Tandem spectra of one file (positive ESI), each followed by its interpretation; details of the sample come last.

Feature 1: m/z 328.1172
77.0366 125
121.9770 116
124.0384 118 C6H6NO2+
136.9369 218
148.1173 127
154.0644 125 C11H8N+
169.7964 114
182.0571 141 C9H10O4+•
183.9508 111
186.0598 162
196.8574 153
200.8914 206
210.0560 508 C13H8NO2+
210.0901 573 C14H12NO+
212.1110 139
236.0661 127
238.0848 999 C15H12NO2+ (loss of C3H6O3)
238.1236 158 C16H16NO+ (loss of C2H2O4)
239.0914 216 C12H15O5+ (loss of C6H3N)
282.0772 798 C16H12NO4+ (loss of C2H6O)
283.0798 211
310.1049 545
Ion C18H18NO5+, likely [M+H]+ of C18H17NO5; structure open. tR 194 s.

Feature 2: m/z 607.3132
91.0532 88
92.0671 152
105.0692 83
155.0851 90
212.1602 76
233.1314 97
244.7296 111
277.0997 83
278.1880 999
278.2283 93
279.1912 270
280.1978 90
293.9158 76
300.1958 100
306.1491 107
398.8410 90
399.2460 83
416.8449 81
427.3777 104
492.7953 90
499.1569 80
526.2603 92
No formula scored well. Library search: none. tR 300 s.

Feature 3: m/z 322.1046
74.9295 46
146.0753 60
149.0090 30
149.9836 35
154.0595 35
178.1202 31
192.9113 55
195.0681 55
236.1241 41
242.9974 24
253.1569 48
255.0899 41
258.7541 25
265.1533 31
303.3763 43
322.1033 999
The ion is C17H17NNaO4+. This ion alone may not settle the call. tR 335 s.

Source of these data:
Instrument: maXis
Preparation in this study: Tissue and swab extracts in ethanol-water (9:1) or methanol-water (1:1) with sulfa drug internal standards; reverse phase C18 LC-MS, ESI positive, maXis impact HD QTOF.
Run type: pooled QC
Method: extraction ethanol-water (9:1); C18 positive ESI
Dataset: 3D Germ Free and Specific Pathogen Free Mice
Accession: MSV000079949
